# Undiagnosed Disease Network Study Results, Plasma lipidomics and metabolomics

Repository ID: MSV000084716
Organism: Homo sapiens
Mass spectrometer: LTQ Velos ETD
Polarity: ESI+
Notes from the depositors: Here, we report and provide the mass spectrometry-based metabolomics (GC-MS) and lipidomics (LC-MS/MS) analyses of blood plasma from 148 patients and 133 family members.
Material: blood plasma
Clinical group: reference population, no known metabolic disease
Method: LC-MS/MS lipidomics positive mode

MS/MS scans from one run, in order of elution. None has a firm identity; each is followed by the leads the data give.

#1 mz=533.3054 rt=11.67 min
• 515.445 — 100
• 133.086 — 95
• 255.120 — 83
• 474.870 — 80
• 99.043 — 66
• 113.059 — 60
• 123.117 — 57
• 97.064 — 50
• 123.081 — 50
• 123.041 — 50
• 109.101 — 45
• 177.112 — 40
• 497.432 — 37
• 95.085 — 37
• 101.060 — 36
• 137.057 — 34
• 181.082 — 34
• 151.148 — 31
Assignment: Low-mass fragments fit 151.148 C11H19+, 133.086 C6H13O3+, 123.117 C9H15+, 123.081 C8H11O+, 113.059 C6H9O2+, 109.101 C8H13+, 101.060 C5H9O2+, 97.064 C6H9O+, 95.085 C7H11+. Often a marker: 133.086 (polyethylene glycol unit); isomers are possible.

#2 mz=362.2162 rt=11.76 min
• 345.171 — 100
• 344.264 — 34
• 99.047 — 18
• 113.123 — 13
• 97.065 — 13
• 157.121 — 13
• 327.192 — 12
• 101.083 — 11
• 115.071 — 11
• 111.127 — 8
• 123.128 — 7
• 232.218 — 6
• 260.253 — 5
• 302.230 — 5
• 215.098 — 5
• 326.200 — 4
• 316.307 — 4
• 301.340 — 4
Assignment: Composition C17H32NO7+; not identified further. A better scan would help confirm this.

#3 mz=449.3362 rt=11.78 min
• 431.308 — 100
• 123.117 — 84 C9H15+
• 99.043 — 76 C5H7O2+
• 97.064 — 74 C6H9O+
• 389.195 — 70
• 169.086 — 70 C9H13O3+
• 109.101 — 67 C8H13+
• 123.080 — 66 C8H11O+
• 95.085 — 66 C7H11+
• 115.074 — 63 C6H11O2+
• 389.238 — 60
• 113.059 — 53 C6H9O2+
• 135.117 — 53 C10H15+
• 221.061 — 52
• 350.788 — 51
• 137.131 — 47
• 361.265 — 41
• 177.166 — 41
Assignment: Best ion formula, uncertain: C26H45N2O4+. A better scan would help confirm this.

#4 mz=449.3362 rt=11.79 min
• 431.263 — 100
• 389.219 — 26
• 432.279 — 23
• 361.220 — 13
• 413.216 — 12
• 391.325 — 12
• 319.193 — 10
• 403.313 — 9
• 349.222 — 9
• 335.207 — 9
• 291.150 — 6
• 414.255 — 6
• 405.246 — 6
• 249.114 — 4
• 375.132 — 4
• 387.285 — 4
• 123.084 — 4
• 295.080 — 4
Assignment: Best ion formula, uncertain: C26H45N2O4+. A better scan would help confirm this.

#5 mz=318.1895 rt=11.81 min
• 99.044 — 100 C5H7O2+
• 97.064 — 43 C6H9O+
• 157.086 — 38 C8H13O3+
• 115.075 — 33 C6H11O2+
• 101.059 — 15 C5H9O2+
• 113.059 — 9 C6H9O2+
• 123.080 — 8 C8H11O+
• 141.091 — 7 C8H13O2+
• 109.064 — 6 C7H9O+
• 95.085 — 5 C7H11+
• 169.085 — 5 C9H13O3+
• 127.075 — 5 C7H11O2+
• 137.096 — 5 C9H13O+
• 203.092 — 5
• 111.044 — 4 C6H7O2+
• 145.049 — 4 C6H9O4+
• 125.059 — 4 C7H9O2+
• 121.101 — 4
Assignment: Ion C15H28NO6+, likely [M+NH4]+ of C15H24O6; structure open.
Structure candidates for C15H24O6 [M+NH4]+, most likely first: 11% CC=COC1C(C2COC(C)(C)O2)OC2OC(C)(C)OC21; 89% something else

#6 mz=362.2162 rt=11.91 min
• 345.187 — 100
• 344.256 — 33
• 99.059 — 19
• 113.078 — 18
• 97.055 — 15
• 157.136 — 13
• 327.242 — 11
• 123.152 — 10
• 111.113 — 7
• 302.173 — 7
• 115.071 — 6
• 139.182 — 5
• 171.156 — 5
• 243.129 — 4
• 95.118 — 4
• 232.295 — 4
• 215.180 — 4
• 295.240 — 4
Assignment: Composition C17H32NO7+; not identified further. A better scan would help confirm this.

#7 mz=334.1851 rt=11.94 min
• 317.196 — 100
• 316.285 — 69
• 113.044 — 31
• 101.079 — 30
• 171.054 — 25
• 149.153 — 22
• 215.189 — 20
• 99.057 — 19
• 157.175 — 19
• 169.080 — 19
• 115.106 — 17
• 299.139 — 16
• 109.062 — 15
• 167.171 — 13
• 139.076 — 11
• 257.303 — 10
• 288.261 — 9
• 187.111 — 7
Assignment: Low-mass fragments fit 139.076 C8H11O2+.

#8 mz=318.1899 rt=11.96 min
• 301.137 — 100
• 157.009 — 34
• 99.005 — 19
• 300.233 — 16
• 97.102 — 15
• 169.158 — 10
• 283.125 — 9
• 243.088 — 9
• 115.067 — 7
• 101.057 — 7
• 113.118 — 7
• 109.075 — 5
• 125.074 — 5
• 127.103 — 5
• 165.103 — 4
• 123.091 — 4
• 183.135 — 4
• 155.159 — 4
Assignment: Composition C15H28NO6+; not identified further. A better scan would help confirm this. Much of the strong signal is not assigned to this ion.

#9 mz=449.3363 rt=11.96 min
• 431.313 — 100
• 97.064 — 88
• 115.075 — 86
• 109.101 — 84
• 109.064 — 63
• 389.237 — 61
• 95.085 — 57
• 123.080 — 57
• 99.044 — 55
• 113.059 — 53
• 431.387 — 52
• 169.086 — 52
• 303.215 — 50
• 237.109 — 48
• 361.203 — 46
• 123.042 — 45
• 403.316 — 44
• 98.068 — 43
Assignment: Best ion formula, uncertain: C26H45N2O4+. A better scan would help confirm this.

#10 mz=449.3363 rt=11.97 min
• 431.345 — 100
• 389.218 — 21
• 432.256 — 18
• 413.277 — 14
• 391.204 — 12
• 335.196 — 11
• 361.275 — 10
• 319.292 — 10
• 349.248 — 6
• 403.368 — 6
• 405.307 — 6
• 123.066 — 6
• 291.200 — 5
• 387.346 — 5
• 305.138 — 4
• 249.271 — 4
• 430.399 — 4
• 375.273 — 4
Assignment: Best ion formula, uncertain: C26H45N2O4+. A better scan would help confirm this.

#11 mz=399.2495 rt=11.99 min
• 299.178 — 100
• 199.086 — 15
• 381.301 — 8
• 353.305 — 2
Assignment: Composition C18H40O7P+; not identified further. A better scan would help confirm this.

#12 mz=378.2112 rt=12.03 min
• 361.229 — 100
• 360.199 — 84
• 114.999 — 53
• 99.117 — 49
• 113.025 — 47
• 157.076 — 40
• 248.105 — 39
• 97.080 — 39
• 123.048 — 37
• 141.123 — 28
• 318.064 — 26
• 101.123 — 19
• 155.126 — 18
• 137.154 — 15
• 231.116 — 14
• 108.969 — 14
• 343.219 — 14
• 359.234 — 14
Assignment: Low-mass fragments fit 157.076 C10H9N2+, 99.117 C7H15+.

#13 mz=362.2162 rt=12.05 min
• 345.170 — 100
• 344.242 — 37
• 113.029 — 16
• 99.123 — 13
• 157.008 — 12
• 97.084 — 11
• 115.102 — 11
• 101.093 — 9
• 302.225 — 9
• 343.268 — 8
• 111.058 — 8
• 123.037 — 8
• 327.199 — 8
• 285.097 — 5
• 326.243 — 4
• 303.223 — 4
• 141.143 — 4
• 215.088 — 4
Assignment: Composition C17H32NO7+; not identified further. A better scan would help confirm this.

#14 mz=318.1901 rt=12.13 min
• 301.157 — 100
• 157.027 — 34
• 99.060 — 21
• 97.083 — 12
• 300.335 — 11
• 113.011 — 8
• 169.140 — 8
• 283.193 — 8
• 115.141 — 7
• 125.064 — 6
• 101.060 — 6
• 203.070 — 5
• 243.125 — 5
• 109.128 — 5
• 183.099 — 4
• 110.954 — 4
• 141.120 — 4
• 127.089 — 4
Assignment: Best ion formula, uncertain: C15H28NO6+. A better scan would help confirm this. Much of the strong signal is not assigned to this ion.

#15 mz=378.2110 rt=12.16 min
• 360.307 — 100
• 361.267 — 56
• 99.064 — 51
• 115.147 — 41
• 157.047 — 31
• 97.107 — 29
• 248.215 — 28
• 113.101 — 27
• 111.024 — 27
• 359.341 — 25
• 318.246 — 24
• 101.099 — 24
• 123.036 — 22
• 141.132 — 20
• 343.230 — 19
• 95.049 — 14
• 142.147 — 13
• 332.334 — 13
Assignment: Best ion formula, uncertain: C17H32NO8+. A better scan would help confirm this.

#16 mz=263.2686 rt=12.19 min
• 132.138 — 100 C7H18NO+
• 104.992 — 8
• 245.153 — 6
• 123.080 — 4
• 203.106 — 4
• 137.096 — 3
• 217.159 — 3
• 245.226 — 3
• 245.117 — 3
• 109.101 — 3
• 217.122 — 2
• 175.112 — 2
Assignment: Best ion formula, uncertain: C14H35N2O2+.

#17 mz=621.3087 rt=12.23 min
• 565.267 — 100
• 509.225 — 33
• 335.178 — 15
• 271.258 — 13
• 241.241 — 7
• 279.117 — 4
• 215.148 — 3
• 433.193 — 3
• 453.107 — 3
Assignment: Composition C33H51O7P2+; not identified further. A better scan would help confirm this.

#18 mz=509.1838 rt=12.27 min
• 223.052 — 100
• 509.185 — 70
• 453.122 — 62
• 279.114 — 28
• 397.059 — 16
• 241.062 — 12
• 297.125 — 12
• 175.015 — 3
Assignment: Reads as metal adduct ion.

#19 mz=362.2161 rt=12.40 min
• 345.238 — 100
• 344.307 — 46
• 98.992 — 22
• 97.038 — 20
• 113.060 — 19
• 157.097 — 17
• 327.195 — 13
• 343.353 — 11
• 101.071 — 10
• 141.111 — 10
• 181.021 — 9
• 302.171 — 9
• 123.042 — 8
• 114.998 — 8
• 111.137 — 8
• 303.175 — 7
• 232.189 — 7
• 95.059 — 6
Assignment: Composition C17H32NO7+; not identified further. A better scan would help confirm this.

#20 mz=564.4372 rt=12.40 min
• 104.107 — 100 C5H14NO+
• 564.437 — 94 C30H63NO6P+ precursor
• 184.073 — 11 C5H15NO4P+
• 377.090 — 3
• 97.065 — 3
• 94.070 — 3
• 99.043 — 3
• 509.189 — 3
• 295.299 — 2
• 284.703 — 2
• 210.794 — 2
• 454.777 — 2
• 372.054 — 2
• 165.970 — 2
Assignment: Ion C30H63NO6P+, likely [M+H]+ of C30H62NO6P; structure open. Likely class: Glycerophospholipids. A better scan would help confirm this.

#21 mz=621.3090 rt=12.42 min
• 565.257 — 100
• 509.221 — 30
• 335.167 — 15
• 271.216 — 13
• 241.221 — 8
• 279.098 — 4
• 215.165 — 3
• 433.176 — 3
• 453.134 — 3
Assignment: Composition C33H51O7P2+; not identified further. A better scan would help confirm this. Much of the strong signal is not assigned to this ion.

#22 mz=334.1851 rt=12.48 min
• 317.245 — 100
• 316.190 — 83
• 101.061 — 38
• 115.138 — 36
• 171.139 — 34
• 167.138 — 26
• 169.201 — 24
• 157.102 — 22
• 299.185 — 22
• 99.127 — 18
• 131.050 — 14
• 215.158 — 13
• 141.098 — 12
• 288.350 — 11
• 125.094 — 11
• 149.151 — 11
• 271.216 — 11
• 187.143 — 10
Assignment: Composition C15H28NO7+; not identified further. A better scan would help confirm this. Much of the strong signal is not assigned to this ion.

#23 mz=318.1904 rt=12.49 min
• 99.044 — 100 C5H7O2+
• 97.064 — 44 C6H9O+
• 115.075 — 37 C6H11O2+
• 157.086 — 36 C8H13O3+
• 101.059 — 14 C5H9O2+
• 113.059 — 12 C6H9O2+
• 123.080 — 11 C8H11O+
• 141.091 — 8 C8H13O2+
• 95.085 — 8 C7H11+
• 318.186 — 6 C15H28NO6+ precursor
• 169.085 — 5 C9H13O3+
• 127.075 — 5 C7H11O2+
• 109.100 — 5 C8H13+
• 203.092 — 5
• 145.049 — 5 C6H9O4+
• 109.064 — 5 C7H9O+
• 137.096 — 4 C9H13O+
• 125.059 — 4 C7H9O2+
Assignment: Ion C15H28NO6+, likely [M+NH4]+ of C15H24O6; structure open.
Structure candidates for C15H24O6 [M+NH4]+, most likely first: 11% CC=COC1C(C2COC(C)(C)O2)OC2OC(C)(C)OC21; 89% something else

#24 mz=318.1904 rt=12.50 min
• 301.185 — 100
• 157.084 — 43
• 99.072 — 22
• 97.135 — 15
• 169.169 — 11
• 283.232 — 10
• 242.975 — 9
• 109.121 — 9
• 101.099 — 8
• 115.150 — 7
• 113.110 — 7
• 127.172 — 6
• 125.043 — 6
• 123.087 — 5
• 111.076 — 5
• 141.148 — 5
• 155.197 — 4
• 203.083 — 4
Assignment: Best ion formula, uncertain: C15H28NO6+. A better scan would help confirm this. Much of the strong signal is not assigned to this ion.

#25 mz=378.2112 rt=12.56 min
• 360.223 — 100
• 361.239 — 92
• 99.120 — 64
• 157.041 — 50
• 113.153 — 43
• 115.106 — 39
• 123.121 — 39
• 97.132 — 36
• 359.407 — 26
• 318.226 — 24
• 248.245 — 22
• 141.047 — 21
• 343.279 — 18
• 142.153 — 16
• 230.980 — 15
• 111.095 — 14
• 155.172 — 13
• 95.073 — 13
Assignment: Best ion formula, uncertain: C17H32NO8+. A better scan would help confirm this.
